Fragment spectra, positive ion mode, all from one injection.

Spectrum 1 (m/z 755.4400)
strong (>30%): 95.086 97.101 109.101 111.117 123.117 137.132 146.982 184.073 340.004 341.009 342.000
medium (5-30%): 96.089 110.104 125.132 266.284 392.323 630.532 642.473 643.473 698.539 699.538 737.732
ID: Small ions: 137.132 C10H17+, 125.132 C9H17+, 123.117 C9H15+, 111.117 C8H15+, 109.101 C8H13+, 97.101 C7H13+, 95.086 C7H11+. Observed at 64.6 min.

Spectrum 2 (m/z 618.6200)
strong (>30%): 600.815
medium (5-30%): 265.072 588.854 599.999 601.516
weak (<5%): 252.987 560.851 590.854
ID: Likely inorganic or metal-containing ion. Observed at 65.1 min.

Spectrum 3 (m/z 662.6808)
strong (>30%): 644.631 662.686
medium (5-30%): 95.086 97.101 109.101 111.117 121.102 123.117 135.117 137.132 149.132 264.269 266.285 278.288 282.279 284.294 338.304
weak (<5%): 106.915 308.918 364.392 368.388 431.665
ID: Small ions: 149.132 C11H17+, 137.132 C10H17+, 135.117 C10H15+, 123.117 C9H15+, 121.102 C9H13+, 111.117 C8H15+, 109.101 C8H13+, 97.101 C7H13+, 95.086 C7H11+. Observed at 64.9 min.

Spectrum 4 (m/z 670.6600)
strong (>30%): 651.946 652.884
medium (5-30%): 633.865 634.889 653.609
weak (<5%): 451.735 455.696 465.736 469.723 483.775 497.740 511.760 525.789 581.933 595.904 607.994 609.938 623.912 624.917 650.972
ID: Ion formula probably C42H86NO4+. What was isolated is the M+2 isotope of that ion. Observed at 65.1 min.

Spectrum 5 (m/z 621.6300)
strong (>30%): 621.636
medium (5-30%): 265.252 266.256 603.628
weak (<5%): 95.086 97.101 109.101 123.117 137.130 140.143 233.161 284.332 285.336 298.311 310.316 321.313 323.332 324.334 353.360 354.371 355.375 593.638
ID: Losses from the precursor: CO to 593.638. Small ions: 140.143 C9H18N+, 123.117 C9H15+, 109.101 C8H13+, 97.101 C7H13+, 95.086 C7H11+. Observed at 64.8 min.

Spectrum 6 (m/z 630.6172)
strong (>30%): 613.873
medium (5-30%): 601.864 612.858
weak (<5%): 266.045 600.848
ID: Ion formula C42H80NO2+; adduct and structure open. A better scan would help confirm this. Some main peaks are unassigned, so the spectrum may be mixed. Observed at 64.4 min.

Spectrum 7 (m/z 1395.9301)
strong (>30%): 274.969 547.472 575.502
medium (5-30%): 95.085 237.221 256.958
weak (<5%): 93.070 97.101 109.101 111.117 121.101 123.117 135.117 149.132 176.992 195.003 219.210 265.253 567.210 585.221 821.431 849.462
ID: Likely formula C75H138O17P2 ([M+Na]+, ion C75H138NaO17P2+). Likely class: Glycerophospholipids. Observed at 64.9 min.
Assigned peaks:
  95.085: C7H11+
  121.101: C9H13+
  135.117: C10H15+
  237.221: C16H29O+
  256.958: C3H8NaO8P2+
  274.969: C3H10NaO9P2+

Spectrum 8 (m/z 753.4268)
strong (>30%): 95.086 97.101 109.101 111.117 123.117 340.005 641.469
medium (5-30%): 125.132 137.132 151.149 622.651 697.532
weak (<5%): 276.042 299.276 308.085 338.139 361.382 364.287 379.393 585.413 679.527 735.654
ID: Small ions: 151.149 C11H19+, 137.132 C10H17+, 125.132 C9H17+, 123.117 C9H15+, 111.117 C8H15+, 109.101 C8H13+, 97.101 C7H13+, 95.086 C7H11+. Observed at 64.6 min.

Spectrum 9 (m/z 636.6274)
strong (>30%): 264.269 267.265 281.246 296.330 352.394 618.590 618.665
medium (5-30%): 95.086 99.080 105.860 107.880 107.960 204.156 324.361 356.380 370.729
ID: Ion formula probably C41H82NO3+. Observed at 65.1 min.

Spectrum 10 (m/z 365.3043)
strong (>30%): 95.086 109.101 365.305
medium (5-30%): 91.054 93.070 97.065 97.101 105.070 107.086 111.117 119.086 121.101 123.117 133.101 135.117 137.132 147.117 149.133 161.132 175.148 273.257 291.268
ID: A weak lead: MG 20:2, C23H42O4, [M+H-H2O]+. Observed at 64.4 min.
Assigned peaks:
  91.054: C7H7+
  93.070: C7H9+
  95.086: C7H11+
  97.065: C6H9O+
  97.101: C7H13+
  105.070: C8H9+
  107.086: C8H11+
  109.101: C8H13+
  111.117: C8H15+
  119.086: C9H11+
  121.101: C9H13+
  123.117: C9H15+
  133.101: C10H13+
  135.117: C10H15+
  137.132: C10H17+
  147.117: C11H15+
  149.133: C11H17+
  161.132: C12H17+
  175.148: C13H19+
  273.257: C20H33+ loss of C3H8O3
  291.268: C20H35O+ loss of C3H6O2
  365.305: C23H41O3+ precursor

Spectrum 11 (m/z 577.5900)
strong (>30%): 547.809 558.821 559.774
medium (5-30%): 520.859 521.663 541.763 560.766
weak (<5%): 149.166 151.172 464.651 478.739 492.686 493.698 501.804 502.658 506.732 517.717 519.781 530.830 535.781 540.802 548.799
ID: Likely inorganic or metal-containing ion. Observed at 64.9 min.

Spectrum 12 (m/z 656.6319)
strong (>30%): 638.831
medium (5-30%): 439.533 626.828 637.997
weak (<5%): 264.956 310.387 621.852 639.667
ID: Ion formula probably C44H82NO2+. A better scan would help confirm this. Some main peaks are unassigned, so the spectrum may be mixed. Observed at 64.6 min.

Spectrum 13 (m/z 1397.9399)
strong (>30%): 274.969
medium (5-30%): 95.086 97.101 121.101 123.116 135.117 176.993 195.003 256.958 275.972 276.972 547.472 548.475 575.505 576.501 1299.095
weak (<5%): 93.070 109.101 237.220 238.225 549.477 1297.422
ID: Ion formula probably C75H138NaO17P2+. What was isolated is the M+2 isotope of that ion. Observed at 65.1 min.

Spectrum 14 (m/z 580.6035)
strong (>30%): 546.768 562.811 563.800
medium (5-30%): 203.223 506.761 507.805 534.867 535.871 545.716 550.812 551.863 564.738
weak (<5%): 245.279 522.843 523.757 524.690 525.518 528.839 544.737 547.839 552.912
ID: Likely inorganic or metal-containing ion. Observed at 64.8 min.

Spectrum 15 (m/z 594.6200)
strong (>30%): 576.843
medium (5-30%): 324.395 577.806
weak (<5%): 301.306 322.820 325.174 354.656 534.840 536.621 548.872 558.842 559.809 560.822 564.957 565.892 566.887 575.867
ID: Likely inorganic or metal-containing ion. Observed at 65.0 min.

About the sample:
Organism or sample type: Homo sapiens
MS platform: LTQ Orbitrap Velos
Study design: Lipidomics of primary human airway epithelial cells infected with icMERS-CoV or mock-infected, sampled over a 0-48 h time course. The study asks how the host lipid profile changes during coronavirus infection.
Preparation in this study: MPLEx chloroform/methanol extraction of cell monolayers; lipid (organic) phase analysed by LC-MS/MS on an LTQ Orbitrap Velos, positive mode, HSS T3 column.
This injection: treatment: mock infection; method: lipidomics LC-MS/MS positive mode, HSS T3 column, LTQ Orbitrap Velos; time: 36 h; material: primary human airway epithelial cells
Project: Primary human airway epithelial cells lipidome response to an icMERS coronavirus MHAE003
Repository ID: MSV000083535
